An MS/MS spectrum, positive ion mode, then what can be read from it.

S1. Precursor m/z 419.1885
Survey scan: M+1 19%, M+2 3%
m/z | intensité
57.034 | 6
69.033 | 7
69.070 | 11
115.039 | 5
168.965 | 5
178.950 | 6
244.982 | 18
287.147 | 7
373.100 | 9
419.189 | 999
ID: Composition C17H32NaO10+; not identified further. Another ion of the same compound would help confirm this. Eluted at 6.1 min. Collision energy 60.

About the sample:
Organism: Cormus domestica
MS platform: Thermo Q Exactive Orbitrap
Sample: time: T2 (ripening stage 2); material: fruit; method: positive mode, data-dependent top5 MS2; extract: ethanol:water 4:1; chromatography: Reversed phase; ACQUITY UPLC BEH C18 (100 x 2.1mm,1.7um)
Study: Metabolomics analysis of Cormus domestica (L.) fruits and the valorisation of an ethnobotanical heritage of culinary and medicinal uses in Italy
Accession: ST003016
